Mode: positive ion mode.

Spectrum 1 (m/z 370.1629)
15–50 %: 368.2163	352.1506	334.1422 [C14H25NO6P+]	309.1088	184.0734 [C5H15NO4P+]	161.1323 [C12H17+]	147.1166 [C11H15+]	137.0455 [C4H9O5+]	135.1167 [C10H15+]	133.1012 [C10H13+]	123.1167 [C9H15+]	121.1013 [C9H13+]	119.0858 [C9H11+]	110.0713	107.0857 [C8H11+]	105.0701 [C8H9+]	104.1072 [C5H14NO+]	93.0702 [C7H9+]	91.0545 [C7H7+]	84.0813 [C5H10N+]	83.0860 [C6H11+]	81.0339 [C5H5O+]	79.0546 [C6H7+]	72.0814 [C4H10N+]	71.0860 [C5H11+]	70.0657 [C4H8N+]	69.0704 [C5H9+]	62.0607 [C2H8NO+]	57.0342 [C3H5O+]	55.0549 [C4H7+]
> 50 %: 229.1431 [C12H21O4+]	109.1014 [C8H13+]	95.0858 [C7H11+]	86.0968 [C5H12N+]	81.0703 [C6H9+]	67.0548 [C5H7+]
Assignment: Best ion formula, uncertain: C14H29NO8P+. Elutes at 133 s.

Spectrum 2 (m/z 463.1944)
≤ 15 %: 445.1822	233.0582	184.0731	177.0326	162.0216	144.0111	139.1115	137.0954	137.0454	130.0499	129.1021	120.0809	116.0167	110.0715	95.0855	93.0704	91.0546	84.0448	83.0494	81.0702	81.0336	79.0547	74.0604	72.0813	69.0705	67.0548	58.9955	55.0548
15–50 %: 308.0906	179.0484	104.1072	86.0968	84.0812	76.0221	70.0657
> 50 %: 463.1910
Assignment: By mass alone: 130.0499 C5H8NO3+, 120.0809 C8H10N+, 110.0715 C5H8N3+, 104.1072 C5H14NO+, 95.0855 C7H11+, 93.0704 C7H9+, 91.0546 C7H7+, 86.0968 C5H12N+, 84.0812 C5H10N+, 84.0448 C4H6NO+, 83.0494 C5H7O+, 81.0702 C6H9+, 81.0336 C5H5O+, 79.0547 C6H7+, 74.0604 C3H8NO+, 72.0813 C4H10N+, 70.0657 C4H8N+, 69.0705 C5H9+, 67.0548 C5H7+, 55.0548 C4H7+. Often a marker: 120.0809 (phenylalanine immonium), 110.0715 (histidine immonium), 104.1072 (choline); isomers are possible. Formula candidates: C18H32N4O8P+ (score 0.26, explains 91%); C23H28N4NaO5+ (score 0.09, explains 91%). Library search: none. Elutes at 134 s.

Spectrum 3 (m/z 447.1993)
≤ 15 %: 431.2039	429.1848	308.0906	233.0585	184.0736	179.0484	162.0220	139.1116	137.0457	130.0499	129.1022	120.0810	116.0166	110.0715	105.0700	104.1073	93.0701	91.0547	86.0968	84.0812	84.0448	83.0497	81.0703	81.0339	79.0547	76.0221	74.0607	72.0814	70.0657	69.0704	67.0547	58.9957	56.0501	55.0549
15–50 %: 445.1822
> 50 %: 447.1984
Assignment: By mass alone: 130.0499 C5H8NO3+, 120.0810 C8H10N+, 110.0715 C5H8N3+, 105.0700 C8H9+, 104.1073 C5H14NO+, 93.0701 C7H9+, 91.0547 C7H7+, 86.0968 C5H12N+, 84.0812 C5H10N+, 84.0448 C4H6NO+, 83.0497 C5H7O+, 81.0703 C6H9+, 81.0339 C5H5O+, 79.0547 C6H7+, 74.0607 C3H8NO+, 72.0814 C4H10N+, 70.0657 C4H8N+, 69.0704 C5H9+, 67.0547 C5H7+, 56.0501 C3H6N+, 55.0549 C4H7+. Often a marker: 120.0810 (phenylalanine immonium), 110.0715 (histidine immonium), 104.1073 (choline); isomers are possible. Formula: undetermined. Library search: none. Elutes at 134 s.

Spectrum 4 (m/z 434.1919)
≤ 15 %: 432.2054	376.1188	277.0796	251.1244	162.0213	146.9816 [C2H5NaO4P+]	137.0459	136.0616 [C4H10NO4+]	136.0377 [C5H7NNaO2+]	129.1024	124.9997	120.0808 [C8H10N+]	110.0715	109.1015 [C8H13+]	107.0492 [C7H7O+]	105.0704 [C8H9+]	95.0495 [C6H7O+]	93.0702 [C7H9+]	91.0545 [C7H7+]	89.0600 [C4H9O2+]	84.0448 [C4H6NO+]	81.0704 [C6H9+]	81.0340 [C5H5O+]	79.0548 [C6H7+]	72.0814 [C4H10N+]	67.0548 [C5H7+]	60.0814 [C3H10N+]	55.0549 [C4H7+]
15–50 %: 375.1169	322.1370	237.0842	184.0731	84.0812 [C5H10N+]	70.0657 [C4H8N+]
> 50 %: 104.1073 [C5H14NO+]	86.0969 [C5H12N+]
Assignment: A weak lead: LPC 9:1;O, C17H34NO8P, [M+Na]+. This scan alone may not settle the call. Elutes at 135 s.

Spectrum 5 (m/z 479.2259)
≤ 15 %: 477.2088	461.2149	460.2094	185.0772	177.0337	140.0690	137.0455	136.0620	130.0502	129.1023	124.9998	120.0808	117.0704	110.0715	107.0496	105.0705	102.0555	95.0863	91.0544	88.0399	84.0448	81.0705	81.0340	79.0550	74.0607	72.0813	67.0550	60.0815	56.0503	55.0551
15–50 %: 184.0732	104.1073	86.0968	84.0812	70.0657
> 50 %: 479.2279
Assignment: By mass alone: 136.0620 C5H6N5+, 130.0502 C5H8NO3+, 120.0808 C8H10N+, 117.0704 C9H9+, 110.0715 C5H8N3+, 107.0496 C7H7O+, 105.0705 C8H9+, 104.1073 C5H14NO+, 102.0555 C4H8NO2+, 95.0863 C7H11+, 91.0544 C7H7+, 88.0399 C3H6NO2+, 86.0968 C5H12N+, 84.0812 C5H10N+, 84.0448 C4H6NO+, 81.0705 C6H9+, 81.0340 C5H5O+, 79.0550 C6H7+, 74.0607 C3H8NO+, 72.0813 C4H10N+, 70.0657 C4H8N+, 67.0550 C5H7+, 60.0815 C3H10N+, 56.0503 C3H6N+. Often a marker: 110.0715 (histidine immonium), 104.1073 (choline), 84.0812 (lysine or pipecolate immonium); isomers are possible. Formula: undetermined. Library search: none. Elutes at 135 s.

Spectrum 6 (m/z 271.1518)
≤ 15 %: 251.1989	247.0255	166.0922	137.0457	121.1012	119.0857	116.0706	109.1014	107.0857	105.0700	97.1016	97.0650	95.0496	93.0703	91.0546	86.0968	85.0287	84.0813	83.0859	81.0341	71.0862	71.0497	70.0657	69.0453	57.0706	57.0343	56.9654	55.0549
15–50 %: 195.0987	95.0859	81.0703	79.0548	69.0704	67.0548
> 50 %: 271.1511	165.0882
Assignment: By mass alone: 121.1012 C9H13+, 119.0857 C9H11+, 109.1014 C8H13+, 107.0857 C8H11+, 105.0700 C8H9+, 97.1016 C7H13+, 95.0859 C7H11+, 93.0703 C7H9+, 91.0546 C7H7+, 86.0968 C5H12N+, 84.0813 C5H10N+, 83.0859 C6H11+, 81.0703 C6H9+, 79.0548 C6H7+, 71.0862 C5H11+, 71.0497 C4H7O+, 70.0657 C4H8N+, 69.0704 C5H9+, 69.0453 C3H5N2+, 67.0548 C5H7+, 57.0706 C4H9+, 57.0343 C3H5O+, 55.0549 C4H7+. Formula: undetermined. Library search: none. Elutes at 135 s.

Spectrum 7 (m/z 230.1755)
≤ 15 %: 230.1754 [C12H24NO3+ (precursor)]	228.2317	185.1732	166.1591 [C11H20N+]	143.0857	142.0867 [C7H12NO2+]	133.1012 [C10H13+]	131.0856 [C10H11+]	129.0701	127.0325	119.0859 [C9H11+]	117.0700 [C9H9+]	109.1015 [C8H13+]	107.0858 [C8H11+]	107.0494 [C7H7O+]	105.0702 [C8H9+]	95.0859 [C7H11+]	95.0496 [C6H7O+]	93.0702 [C7H9+]	91.0546 [C7H7+]	86.0968 [C5H12N+]	84.0812 [C5H10N+]	83.0859 [C6H11+]	81.0704 [C6H9+]	81.0339 [C5H5O+]	79.0547 [C6H7+]	69.0704 [C5H9+]	60.0815 [C3H10N+]	57.0342 [C3H5O+]	56.9654	55.0549 [C4H7+]	55.0186 [C3H3O+]
15–50 %: 72.0813 [C4H10N+]	70.0657 [C4H8N+]	67.0548 [C5H7+]
> 50 %: 184.1695 [C11H22NO+]
Assignment: C12H24NO3+; most likely C12H23NO3 as [M+H]+. No structure assigned. Elutes at 136 s.

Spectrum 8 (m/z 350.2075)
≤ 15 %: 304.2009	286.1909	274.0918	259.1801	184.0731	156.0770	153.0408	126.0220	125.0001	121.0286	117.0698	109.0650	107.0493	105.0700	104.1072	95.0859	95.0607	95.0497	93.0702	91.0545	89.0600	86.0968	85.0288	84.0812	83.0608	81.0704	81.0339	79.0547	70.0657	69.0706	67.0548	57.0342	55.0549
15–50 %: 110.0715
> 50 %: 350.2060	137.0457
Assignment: By mass alone: 156.0770 C6H10N3O2+, 117.0698 C9H9+, 110.0715 C5H8N3+, 109.0650 C7H9O+, 107.0493 C7H7O+, 105.0700 C8H9+, 104.1072 C5H14NO+, 95.0859 C7H11+, 95.0607 C5H7N2+, 95.0497 C6H7O+, 93.0702 C7H9+, 91.0545 C7H7+, 89.0600 C4H9O2+, 86.0968 C5H12N+, 85.0288 C4H5O2+, 84.0812 C5H10N+, 83.0608 C4H7N2+, 81.0704 C6H9+, 81.0339 C5H5O+, 79.0547 C6H7+, 70.0657 C4H8N+, 69.0706 C5H9+, 67.0548 C5H7+, 57.0342 C3H5O+, 55.0549 C4H7+. Often a marker: 110.0715 (histidine immonium); isomers are possible. Formula: undetermined. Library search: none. Elutes at 137 s.

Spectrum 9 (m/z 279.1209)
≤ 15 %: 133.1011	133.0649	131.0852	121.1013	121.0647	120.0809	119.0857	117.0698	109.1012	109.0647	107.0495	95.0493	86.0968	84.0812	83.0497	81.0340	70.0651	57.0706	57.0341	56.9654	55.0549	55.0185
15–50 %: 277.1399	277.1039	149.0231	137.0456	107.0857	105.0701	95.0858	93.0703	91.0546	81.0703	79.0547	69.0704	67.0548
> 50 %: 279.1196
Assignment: Mass differences fit C6H10O4 to 133.0649, C6H10O5 to 117.0698. By mass alone: 133.1011 C10H13+, 131.0852 C10H11+, 121.1013 C9H13+, 120.0809 C8H10N+, 119.0857 C9H11+, 117.0698 C9H9+, 109.1012 C8H13+, 107.0857 C8H11+, 107.0495 C7H7O+, 105.0701 C8H9+, 95.0858 C7H11+, 95.0493 C6H7O+, 93.0703 C7H9+, 91.0546 C7H7+, 86.0968 C5H12N+, 84.0812 C5H10N+, 83.0497 C5H7O+, 81.0703 C6H9+, 81.0340 C5H5O+, 79.0547 C6H7+, 70.0651 C4H8N+, 69.0704 C5H9+, 67.0548 C5H7+, 57.0706 C4H9+, 57.0341 C3H5O+, 55.0549 C4H7+, 55.0185 C3H3O+. Often a marker: 120.0809 (phenylalanine immonium), 91.0546 (benzyl or tropylium), 86.0968 (leucine or isoleucine immonium); isomers are possible. Formula: undetermined. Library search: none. Elutes at 137 s.

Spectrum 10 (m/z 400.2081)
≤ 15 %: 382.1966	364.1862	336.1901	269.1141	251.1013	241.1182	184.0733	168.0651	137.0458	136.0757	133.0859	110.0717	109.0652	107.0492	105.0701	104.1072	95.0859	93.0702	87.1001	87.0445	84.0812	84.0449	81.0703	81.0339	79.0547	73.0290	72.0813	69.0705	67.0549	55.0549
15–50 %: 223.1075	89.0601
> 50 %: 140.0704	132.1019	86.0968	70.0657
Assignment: By mass alone: 107.0492 C7H7O+, 105.0701 C8H9+, 104.1072 C5H14NO+, 89.0601 C4H9O2+, 87.0445 C4H7O2+, 86.0968 C5H12N+, 84.0812 C5H10N+, 84.0449 C4H6NO+, 81.0703 C6H9+, 79.0547 C6H7+, 73.0290 C3H5O2+, 72.0813 C4H10N+, 70.0657 C4H8N+, 67.0549 C5H7+, 55.0549 C4H7+. Often a marker: 89.0601 (polyethylene glycol unit), 70.0657 (proline immonium); isomers are possible. Formula candidates: C18H30N3O7+ (score 0.30, explains 93%). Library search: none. Elutes at 137 s.

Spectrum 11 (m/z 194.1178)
≤ 15 %: 149.0958 [C10H13O+]	147.1167	131.0855 [C10H11+]	125.9644	121.0648 [C8H9O+]	119.0857 [C9H11+]	107.0856 [C8H11+]	95.0858 [C7H11+]	95.0495 [C6H7O+]	89.0601	72.9376	69.0703 [C5H9+]	59.0498 [C3H7O+]	57.0341 [C3H5O+]	55.0185 [C3H3O+]
15–50 %: 165.0885	135.0803 [C9H11O+]	133.1011 [C10H13+]	133.0645 [C9H9O+]	114.1278	113.9638	109.0650 [C7H9O+]	107.0493 [C7H7O+]	105.0701 [C8H9+]	93.0702 [C7H9+]	91.0545 [C7H7+]	83.0860 [C6H11+]	81.0703 [C6H9+]	81.0339 [C5H5O+]	79.0547 [C6H7+]	67.0548 [C5H7+]	58.0658 [C3H8N+]	56.9655	55.0550 [C4H7+]
> 50 %: 194.1171 [C11H16NO2+ (precursor)]	135.0440 [C8H7O2+]
Assignment: Best ion formula, uncertain: C11H16NO2+. Elutes at 137 s.

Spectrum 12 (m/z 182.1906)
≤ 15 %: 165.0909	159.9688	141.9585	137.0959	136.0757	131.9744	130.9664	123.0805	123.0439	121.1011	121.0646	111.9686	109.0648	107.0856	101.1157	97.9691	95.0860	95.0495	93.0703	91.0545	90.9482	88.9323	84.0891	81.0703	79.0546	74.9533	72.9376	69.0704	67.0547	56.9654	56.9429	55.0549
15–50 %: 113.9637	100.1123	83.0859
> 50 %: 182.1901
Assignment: Ion formula C12H24N+; adduct and structure open. Elutes at 137 s.

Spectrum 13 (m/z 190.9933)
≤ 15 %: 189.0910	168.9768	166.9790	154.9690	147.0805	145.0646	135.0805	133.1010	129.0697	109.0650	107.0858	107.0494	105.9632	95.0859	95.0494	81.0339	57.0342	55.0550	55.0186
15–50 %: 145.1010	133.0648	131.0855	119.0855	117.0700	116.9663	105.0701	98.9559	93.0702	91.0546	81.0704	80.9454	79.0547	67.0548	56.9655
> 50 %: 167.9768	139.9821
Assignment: Reads as inorganic or metal-containing ion. This scan alone may not settle the call. Elutes at 138 s.

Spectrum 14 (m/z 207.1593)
≤ 15 %: 191.1061	184.9694	149.0957	149.0600	147.0804	145.1009	143.9967	133.1012	133.0646	131.0855	125.9862	123.0804 [C8H11O+]	121.0649	119.0856 [C9H11+]	117.0702	109.0650 [C7H9O+]	107.0857 [C8H11+]	107.0494	105.0702 [C8H9+]	105.0339	95.0859 [C7H11+]	95.0495 [C6H7O+]	93.0702 [C7H9+]	81.0703 [C6H9+]	81.0340 [C5H5O+]	79.0547 [C6H7+]	69.0705 [C5H9+]	67.0548 [C5H7+]	57.0342 [C3H5O+]	56.9655	55.0549 [C4H7+]	55.0186 [C3H3O+]
15–50 %: 91.0546 [C7H7+]	84.9601	59.0498 [C3H7O+]
> 50 %: 73.0653 [C4H9O+]
Assignment: Best ion formula, uncertain: C10H23O4+. This scan alone may not settle the call. Elutes at 138 s.

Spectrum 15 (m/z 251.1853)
≤ 15 %: 233.1180	177.0117	161.0993	137.0455 [C4H9O5+]	131.0856	119.0856 [C9H11+]	117.0911 [C6H13O2+]	117.0700 [C9H9+]	111.1170	109.1014	109.0649	107.0856 [C8H11+]	107.0494	105.0702 [C8H9+]	95.0858 [C7H11+]	95.0494 [C6H7O+]	93.0703 [C7H9+]	91.0546 [C7H7+]	83.0858	81.0704 [C6H9+]	81.0341 [C5H5O+]	79.0546 [C6H7+]	71.0497	67.0548 [C5H7+]	60.0532	57.0706	57.0342 [C3H5O+]	56.9655	55.0550 [C4H7+]
15–50 %: 69.0705 [C5H9+]
> 50 %: 59.0498 [C3H7O+]
Assignment: C12H27O5+; most likely C12H26O5 as [M+H]+. No structure assigned. Likely class: Organooxygen compounds. This scan alone may not settle the call. Elutes at 138 s.
Possible structures for C12H26O5 [M+H]+ (probability): Tetrapropylene glycol, CC(O)COC(C)COC(C)COC(C)CO: 0.27; none of these: 0.73

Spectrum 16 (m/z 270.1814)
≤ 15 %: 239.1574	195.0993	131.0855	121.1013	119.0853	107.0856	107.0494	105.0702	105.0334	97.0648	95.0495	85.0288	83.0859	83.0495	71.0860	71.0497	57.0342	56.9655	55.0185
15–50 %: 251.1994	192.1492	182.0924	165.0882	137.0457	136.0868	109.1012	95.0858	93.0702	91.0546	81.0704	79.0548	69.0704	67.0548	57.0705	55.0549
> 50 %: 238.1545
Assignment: By mass alone: 136.0868 C7H10N3+, 131.0855 C10H11+, 121.1013 C9H13+, 119.0853 C9H11+, 109.1012 C8H13+, 107.0856 C8H11+, 107.0494 C7H7O+, 105.0702 C8H9+, 95.0858 C7H11+, 95.0495 C6H7O+, 93.0702 C7H9+, 91.0546 C7H7+, 85.0288 C4H5O2+, 83.0859 C6H11+, 83.0495 C5H7O+, 81.0704 C6H9+, 79.0548 C6H7+, 71.0860 C5H11+, 71.0497 C4H7O+, 69.0704 C5H9+, 67.0548 C5H7+, 57.0705 C4H9+, 57.0342 C3H5O+, 55.0549 C4H7+, 55.0185 C3H3O+. Often a marker: 91.0546 (benzyl or tropylium); isomers are possible. Formula: undetermined. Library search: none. Elutes at 139 s.

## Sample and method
Mass spectrometer: Q Exactive
Study design: Untargeted LC-MS of mouse heart slices, examined for carnitine-related metabolites in positive mode. Slices were extracted with different solvent schemes, and vehicle and carnitine-treated slices plus blanks and pooled QC were run.
Run details: method: C8 column, positive mode, Q Exactive; run type: pooled QC
Project: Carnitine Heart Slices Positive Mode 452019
